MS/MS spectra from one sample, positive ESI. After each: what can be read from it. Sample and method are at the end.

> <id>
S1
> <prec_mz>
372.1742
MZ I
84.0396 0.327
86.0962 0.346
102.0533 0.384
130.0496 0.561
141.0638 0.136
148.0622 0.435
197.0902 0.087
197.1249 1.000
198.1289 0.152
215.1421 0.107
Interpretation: Ion formula C16H26N3O7+; adduct and structure open. It comes off at 140 s.
Candidates, with the chance of each: 0.12 Glu-Leu-Glu, CC(C)CC(NC(=O)C(N)CCC(=O)O)C(=O)NC(CCC(=O)O)C(=O)O as [M+H-H2O]+; 0.04 CC(C)CC(NC(=O)C1CCC(=O)N1)C(=O)NC(CCC(=O)O)C(=O)O as [M+H]+ (in silico); 0.03 CCC(C)C(NC(=O)C1CCC(=O)N1)C(=O)NC(CCC(=O)O)C(=O)O as [M+H]+ (in silico); 0.81 none of these
Peak assignments: m/z 86.0962 C5H12N+; m/z 102.0533 C4H8NO2+; m/z 130.0496 C5H8NO3+; m/z 141.0638 C6H9N2O2+; m/z 197.0902 C9H13N2O3+ (loss of C7H13NO4); m/z 215.1421 C15H19O+ (loss of CH7N3O6)

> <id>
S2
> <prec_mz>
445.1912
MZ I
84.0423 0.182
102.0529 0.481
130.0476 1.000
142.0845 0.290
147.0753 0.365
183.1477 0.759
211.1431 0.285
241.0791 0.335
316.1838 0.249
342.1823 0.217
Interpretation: Ranked ion formulas (unconfirmed): C22H29N4O4S+ (score 0.10, explains 96%). It comes off at 141 s.

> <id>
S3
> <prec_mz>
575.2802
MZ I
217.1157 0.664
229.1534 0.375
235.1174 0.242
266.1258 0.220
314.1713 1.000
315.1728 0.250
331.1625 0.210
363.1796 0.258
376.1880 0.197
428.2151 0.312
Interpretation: Tentatively NC(=O)CCC(NC(=O)C1CCCN1C(=O)C1CCCN1C(=O)C(N)Cc1ccccc1)C(=O)NC(CO)C(=O)O or a related isomer (C27H38N6O8, [M+H]+). A better scan would help confirm this. It comes off at 141 s.
Candidates for C27H38N6O8 [M+H]+, with the chance of each: 0.52 NC(=O)CCC(NC(=O)C1CCCN1C(=O)C1CCCN1C(=O)C(N)Cc1ccccc1)C(=O)NC(CO)C(=O)O; 0.48 none of these
Peak assignments: m/z 229.1534 C11H21N2O3+; m/z 331.1625 C18H23N2O4+

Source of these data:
Organism: Staphylococcus aureus
Acquired on: impact
Sample: medium: CA-MHB; method: positive polarity, MS2; time: 1.5 h; strain: LAC
Project: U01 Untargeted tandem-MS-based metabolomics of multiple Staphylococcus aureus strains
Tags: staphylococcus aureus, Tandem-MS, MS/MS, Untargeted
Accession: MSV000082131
